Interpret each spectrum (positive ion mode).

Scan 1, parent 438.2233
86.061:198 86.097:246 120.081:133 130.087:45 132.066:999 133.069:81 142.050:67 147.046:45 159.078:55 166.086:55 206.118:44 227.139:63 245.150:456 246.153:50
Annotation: Fragments with one fitting formula: 86.097 C5H12N+, 86.061 C4H8NO+. Possible markers: 86.097 (leucine or isoleucine immonium). No formula scored well. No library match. It comes off at 203 s.

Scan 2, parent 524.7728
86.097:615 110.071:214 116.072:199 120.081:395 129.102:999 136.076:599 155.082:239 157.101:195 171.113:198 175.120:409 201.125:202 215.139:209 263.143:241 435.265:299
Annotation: Fragments with one fitting formula: 116.072 C5H10NO2+, 86.097 C5H12N+. Possible markers: 86.097 (leucine or isoleucine immonium). No formula scored well. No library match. It comes off at 205 s.

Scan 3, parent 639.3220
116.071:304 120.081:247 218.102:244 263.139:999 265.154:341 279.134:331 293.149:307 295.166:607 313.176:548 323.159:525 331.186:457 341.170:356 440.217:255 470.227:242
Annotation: C30H47N4O11+; most likely C30H46N4O11 as [M+H]+. No structure assigned. Likely class: Carboxylic acids and derivatives. A better scan would help confirm this. Confidence 0.86. It comes off at 208 s.
Ranked candidates for C30H46N4O11 [M+H]+: CC(C)CC(NC(=O)C(NCC(=O)C(O)C(O)C(O)CO)C(C)O)C(=O)NC(Cc1ccccc1)C(=O)N1CCCC1C(=O)O (in silico), p=15%; something else, p=85%
Peak assignments: 293.149 C15H21N2O4+; 265.154 C14H21N2O3+; 263.139 C14H19N2O3+; 218.102 C9H16NO5+; 120.081 C8H10N+; 116.071 C5H10NO2+

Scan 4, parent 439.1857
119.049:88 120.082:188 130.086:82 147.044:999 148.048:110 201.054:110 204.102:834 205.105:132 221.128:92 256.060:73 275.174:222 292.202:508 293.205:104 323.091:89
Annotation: Tentative composition C24H27N2O6+. A better scan would help confirm this. Confidence 0.73. It comes off at 208 s.
Peak assignments: 323.091 C19H15O5+; 275.174 C16H23N2O2+; 256.060 C14H10NO4+; 221.128 C12H17N2O2+; 204.102 C12H14NO2+; 201.054 C12H9O3+; 147.044 C9H7O2+; 130.086 C6H12NO2+; 120.082 C8H10N+; 119.049 C8H7O+

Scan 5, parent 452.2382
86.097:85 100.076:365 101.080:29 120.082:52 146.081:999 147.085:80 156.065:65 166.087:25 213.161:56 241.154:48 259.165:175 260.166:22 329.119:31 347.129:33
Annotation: C22H34N3O7+; most likely C22H33N3O7 as [M+H]+. No structure assigned. Confidence 0.88. It comes off at 209 s.
Peak assignments: 259.165 C12H23N2O4+; 241.154 C12H21N2O3+; 213.161 C11H21N2O2+; 156.065 C7H10NO3+; 146.081 C6H12NO3+; 120.082 C8H10N+; 100.076 C5H10NO+; 86.097 C5H12N+

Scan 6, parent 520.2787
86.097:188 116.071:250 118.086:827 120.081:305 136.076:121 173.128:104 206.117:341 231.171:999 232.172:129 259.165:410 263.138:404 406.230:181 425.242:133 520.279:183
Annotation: Tentative composition C26H39N4O7+. The selected precursor is its M+1 isotope peak. Confidence 0.64. It comes off at 212 s.

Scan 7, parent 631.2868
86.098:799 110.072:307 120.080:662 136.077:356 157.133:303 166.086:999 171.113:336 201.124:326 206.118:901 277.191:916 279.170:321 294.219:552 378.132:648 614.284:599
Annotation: Tentative composition C29H44N4NaO10+. This ion alone may not settle the call. Confidence 0.56. It comes off at 213 s.
Peak assignments: 206.118 C12H16NO2+; 166.086 C9H12NO2+; 157.133 C8H17N2O+; 136.077 C8H10NO+; 120.080 C8H10N+; 86.098 C5H12N+

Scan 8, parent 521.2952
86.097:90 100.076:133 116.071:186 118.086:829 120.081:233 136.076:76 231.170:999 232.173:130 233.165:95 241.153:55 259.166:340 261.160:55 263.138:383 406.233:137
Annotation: C26H41N4O7+; most likely C26H40N4O7 as [M+H]+. No structure assigned. A better scan would help confirm this. Confidence 0.92. It comes off at 213 s.
Peak assignments: 406.233 C21H32N3O5+; 263.138 C14H19N2O3+; 261.160 C15H21N2O2+; 241.153 C12H21N2O3+; 233.165 C14H21N2O+; 231.170 C11H23N2O3+; 136.076 C8H10NO+; 120.081 C8H10N+; 118.086 C5H12NO2+; 116.071 C5H10NO2+; 100.076 C5H10NO+; 86.097 C5H12N+

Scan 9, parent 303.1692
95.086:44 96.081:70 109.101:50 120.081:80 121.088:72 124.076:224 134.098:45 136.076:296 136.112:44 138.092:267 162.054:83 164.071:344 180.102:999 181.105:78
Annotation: Tentative composition C17H23N2O3+. A better scan would help confirm this. Confidence 0.66. It comes off at 215 s.
Peak assignments: 180.102 C10H14NO2+; 164.071 C9H10NO2+; 162.054 C9H8NO2+; 138.092 C8H12NO+; 136.112 C9H14N+; 136.076 C8H10NO+; 134.098 C9H12N+; 124.076 C7H10NO+; 120.081 C8H10N+; 109.101 C8H13+; 96.081 C6H10N+; 95.086 C7H11+

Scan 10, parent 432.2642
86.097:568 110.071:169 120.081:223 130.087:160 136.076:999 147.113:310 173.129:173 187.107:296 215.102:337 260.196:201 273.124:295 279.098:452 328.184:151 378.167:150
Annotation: Fragments with one fitting formula: 86.097 C5H12N+. Possible markers: 86.097 (leucine or isoleucine immonium). No formula scored well. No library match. It comes off at 216 s.

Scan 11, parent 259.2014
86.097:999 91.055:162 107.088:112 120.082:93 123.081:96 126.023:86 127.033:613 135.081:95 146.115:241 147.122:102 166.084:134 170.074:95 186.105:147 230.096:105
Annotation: C13H27N2O3+; most likely C13H26N2O3 as [M+H]+. No structure assigned. A better scan would help confirm this. Confidence 0.72. It comes off at 216 s.
Ranked candidates for C13H26N2O3 [M+H]+: Leu-leu-ome, COC(=O)C(CC(C)C)NC(=O)C(N)CC(C)C, p=17%; CCC(C)C(NC(=O)C(N)CC(C)C)C(=O)OC (in silico), p=4%; something else, p=79%
Peak assignments: 146.115 C7H16NO2+; 135.081 C9H11O+; 123.081 C8H11O+; 120.082 C8H10N+; 91.055 C7H7+; 86.097 C5H12N+

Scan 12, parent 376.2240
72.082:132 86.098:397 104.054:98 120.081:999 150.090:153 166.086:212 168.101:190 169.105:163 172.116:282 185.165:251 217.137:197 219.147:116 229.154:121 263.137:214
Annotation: C17H34N3O4S+; most likely C17H33N3O4S as [M+H]+. No structure assigned. A better scan would help confirm this. Confidence 0.78. It comes off at 216 s.
Peak assignments: 229.154 C11H21N2O3+; 217.137 C10H21N2OS+; 185.165 C10H21N2O+; 172.116 C9H18NS+; 169.105 C10H17S+; 168.101 C9H14NO2+; 166.086 C9H12NO2+; 150.090 C9H12NO+; 120.081 C8H10N+; 104.054 C4H10NS+; 86.098 C5H12N+; 72.082 C4H10N+

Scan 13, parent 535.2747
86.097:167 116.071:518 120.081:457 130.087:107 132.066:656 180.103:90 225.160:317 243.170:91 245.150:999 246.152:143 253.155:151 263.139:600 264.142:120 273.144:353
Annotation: C26H39N4O8+; most likely C26H38N4O8 as [M+H]+. No structure assigned. A better scan would help confirm this. Confidence 0.84. It comes off at 217 s.
Peak assignments: 273.144 C12H21N2O5+; 263.139 C14H19N2O3+; 253.155 C13H21N2O3+; 245.150 C11H21N2O4+; 243.170 C12H23N2O3+; 225.160 C12H21N2O2+; 180.103 C10H14NO2+; 132.066 C5H10NO3+; 130.087 C6H12NO2+; 120.081 C8H10N+; 116.071 C5H10NO2+; 86.097 C5H12N+

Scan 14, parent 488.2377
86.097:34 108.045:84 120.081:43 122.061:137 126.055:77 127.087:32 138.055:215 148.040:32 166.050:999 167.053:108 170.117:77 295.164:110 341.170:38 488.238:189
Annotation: Formula candidates: C23H39NO8P+, score 0.21. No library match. It comes off at 218 s.

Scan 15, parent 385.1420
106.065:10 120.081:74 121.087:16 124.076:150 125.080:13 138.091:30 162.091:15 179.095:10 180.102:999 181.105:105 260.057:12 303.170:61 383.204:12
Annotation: No formula scored well. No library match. It comes off at 218 s.

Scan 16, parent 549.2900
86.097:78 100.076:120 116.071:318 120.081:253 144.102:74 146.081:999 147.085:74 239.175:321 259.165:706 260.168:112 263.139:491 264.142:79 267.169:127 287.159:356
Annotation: Fragments with one fitting formula: 116.071 C5H10NO2+, 86.097 C5H12N+. No formula scored well. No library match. It comes off at 218 s.

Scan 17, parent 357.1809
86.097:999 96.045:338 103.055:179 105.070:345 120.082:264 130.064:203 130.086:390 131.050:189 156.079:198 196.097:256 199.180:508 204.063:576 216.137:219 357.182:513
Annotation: Fragments with one fitting formula: 86.097 C5H12N+. Possible markers: 86.097 (leucine or isoleucine immonium). No formula scored well. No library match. It comes off at 218 s.

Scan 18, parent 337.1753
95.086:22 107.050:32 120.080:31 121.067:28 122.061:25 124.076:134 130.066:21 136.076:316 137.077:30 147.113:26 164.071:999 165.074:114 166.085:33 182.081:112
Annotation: Tentative composition C17H25N2O5+. Confidence 0.54. It comes off at 220 s.
Peak assignments: 182.081 C9H12NO3+; 164.071 C9H10NO2+; 136.076 C8H10NO+; 124.076 C7H10NO+

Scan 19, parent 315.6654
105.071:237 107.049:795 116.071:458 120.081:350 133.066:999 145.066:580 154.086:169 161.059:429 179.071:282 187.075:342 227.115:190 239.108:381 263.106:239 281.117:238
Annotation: No formula scored well. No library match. It comes off at 221 s.

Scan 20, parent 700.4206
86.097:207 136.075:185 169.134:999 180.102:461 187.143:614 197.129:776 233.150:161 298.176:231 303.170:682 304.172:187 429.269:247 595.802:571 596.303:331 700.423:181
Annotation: Fragments with one fitting formula: 86.097 C5H12N+. Possible markers: 86.097 (leucine or isoleucine immonium). No formula scored well. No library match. It comes off at 221 s.

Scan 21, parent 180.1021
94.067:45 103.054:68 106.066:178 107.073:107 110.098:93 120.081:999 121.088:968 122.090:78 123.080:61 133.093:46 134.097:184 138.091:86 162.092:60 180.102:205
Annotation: C10H14NO2+; most likely C10H13NO2 as [M+H]+. No structure assigned. A better scan would help confirm this. Confidence 0.74. It comes off at 223 s.
Peak assignments: 180.102 precursor; 162.092 C10H12NO+ loss of H2O; 138.091 C8H12NO+ loss of C2H2O; 134.097 C9H12N+ loss of CH2O2; 123.080 C8H11O+ loss of C2H3NO; 120.081 C8H10N+ loss of C2H4O2; 106.066 C7H8N+ loss of C3H6O2; 103.054 C8H7+ loss of C2H7NO2

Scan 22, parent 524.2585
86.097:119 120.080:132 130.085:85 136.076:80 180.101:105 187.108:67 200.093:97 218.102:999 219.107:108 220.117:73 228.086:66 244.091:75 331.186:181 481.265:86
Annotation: Fragments with one fitting formula: 86.097 C5H12N+. No formula scored well. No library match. It comes off at 225 s.

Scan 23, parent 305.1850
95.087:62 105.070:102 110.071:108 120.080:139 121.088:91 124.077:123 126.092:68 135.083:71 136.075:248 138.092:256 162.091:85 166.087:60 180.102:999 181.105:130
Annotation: Tentative composition C17H25N2O3+. A better scan would help confirm this. Confidence 0.78. It comes off at 225 s.
Peak assignments: 180.102 C10H14NO2+; 166.087 C9H12NO2+; 162.091 C10H12NO+; 138.092 C8H12NO+; 136.075 C8H10NO+; 126.092 C7H12NO+; 120.080 C8H10N+; 105.070 C8H9+; 95.087 C7H11+

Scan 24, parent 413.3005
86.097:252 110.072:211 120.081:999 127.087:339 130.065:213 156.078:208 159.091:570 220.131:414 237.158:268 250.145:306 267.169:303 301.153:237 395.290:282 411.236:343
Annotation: Precursor loses H2O to 395.290. Fragments with one fitting formula: 86.097 C5H12N+. Possible markers: 86.097 (leucine or isoleucine immonium). Formula candidates: C22H41N2O5+, score 0.36. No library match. It comes off at 226 s.

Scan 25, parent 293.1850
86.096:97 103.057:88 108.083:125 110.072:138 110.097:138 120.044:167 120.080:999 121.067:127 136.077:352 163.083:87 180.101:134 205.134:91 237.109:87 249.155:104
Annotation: C16H25N2O3+; most likely C16H24N2O3 as [M+H]+. No structure assigned. Confidence 0.79. It comes off at 226 s.
Ranked candidates for C16H24N2O3 [M+H]+: COC(=O)C(CC(C)C)NC(=O)C(N)Cc1ccccc1, p=16%; COC(=O)C(Cc1ccccc1)NC(=O)C(N)CC(C)C, p=6%; something else, p=78%
Peak assignments: 205.134 C12H17N2O+ loss of C4H8O2; 180.101 C10H14NO2+; 136.077 C8H10NO+; 120.080 C8H10N+; 120.044 C7H6NO+; 110.097 C7H12N+; 86.096 C5H12N+

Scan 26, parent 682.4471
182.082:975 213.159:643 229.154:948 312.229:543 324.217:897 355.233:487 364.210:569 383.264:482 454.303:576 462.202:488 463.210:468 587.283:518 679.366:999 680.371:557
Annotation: C33H60N7O8+; most likely C33H59N7O8 as [M+H]+. No structure assigned. A better scan would help confirm this. Confidence 0.84. It comes off at 227 s.
Peak assignments: 454.303 C22H40N5O5+; 229.154 C11H21N2O3+; 213.159 C11H21N2O2+; 182.082 C9H12NO3+

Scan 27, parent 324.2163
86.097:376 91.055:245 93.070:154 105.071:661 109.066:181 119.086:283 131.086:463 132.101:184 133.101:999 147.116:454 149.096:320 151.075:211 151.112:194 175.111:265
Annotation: Likely JA-L-Ile, CCC=CCC1C(=O)CCC1CC(=O)NC(C(=O)O)C(C)CC or a close isomer (C18H29NO4, [M+H]+). A better scan would help confirm this. Confidence 0.75. It comes off at 227 s.
Ranked candidates for C18H29NO4 [M+H]+: JA-L-Ile, CCC=CCC1C(=O)CCC1CC(=O)NC(C(=O)O)C(C)CC, p=38%; CCC=CCC1C(=O)CCC1CC(=O)NC(CC(C)C)C(=O)O, p=13%; something else, p=49%
Peak assignments: 175.111 C12H15O+; 151.112 C10H15O+; 151.075 C9H11O2+; 149.096 C10H13O+; 147.116 C11H15+; 133.101 C10H13+; 132.101 C6H14NO2+; 131.086 C10H11+; 119.086 C9H11+; 109.066 C7H9O+; 105.071 C8H9+; 93.070 C7H9+; 91.055 C7H7+; 86.097 C5H12N+

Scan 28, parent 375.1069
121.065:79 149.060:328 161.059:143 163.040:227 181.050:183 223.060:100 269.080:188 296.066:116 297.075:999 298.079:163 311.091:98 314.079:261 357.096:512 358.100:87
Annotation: C19H19O8+; most likely C19H18O8 as [M+H]+. No structure assigned. Confidence 0.89. It comes off at 228 s.
Peak assignments: 357.096 C19H17O7+ loss of H2O; 311.091 C18H15O5+ loss of CH2O2 + H2O; 297.075 C17H13O5+ loss of C2H6O3; 269.080 C16H13O4+; 223.060 C11H11O5+; 181.050 C9H9O4+; 163.040 C9H7O3+; 161.059 C10H9O2+; 149.060 C9H9O2+; 121.065 C8H9O+

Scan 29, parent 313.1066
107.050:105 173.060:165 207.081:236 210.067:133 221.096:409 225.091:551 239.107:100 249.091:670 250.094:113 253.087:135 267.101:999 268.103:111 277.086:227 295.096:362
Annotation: C18H17O5+; most likely C18H16O5 as [M+H]+. No structure assigned. Confidence 0.90. It comes off at 229 s.
Peak assignments: 295.096 C18H15O4+ loss of H2O; 277.086 C18H13O3+ loss of 2 H2O; 267.101 C17H15O3+ loss of CH2O2; 253.087 C16H13O3+ loss of C2H4O2; 249.091 C17H13O2+ loss of CH2O2 + H2O; 239.107 C16H15O2+ loss of C2H2O3; 225.091 C15H13O2+ loss of C3H4O3; 221.096 C16H13O+ loss of C2H4O4; 207.081 C15H11O+; 173.060 C11H9O2+; 107.050 C7H7O+

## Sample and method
Sample origin: Mus musculus
Instrument: maXis
Preparation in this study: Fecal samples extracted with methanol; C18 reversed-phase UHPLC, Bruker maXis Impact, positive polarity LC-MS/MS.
Run details: extract: methanol; material: feces; method: C18 RP-UHPLC, positive mode, maXis Impact
Dataset: SEED Mouse Fecal
Accession: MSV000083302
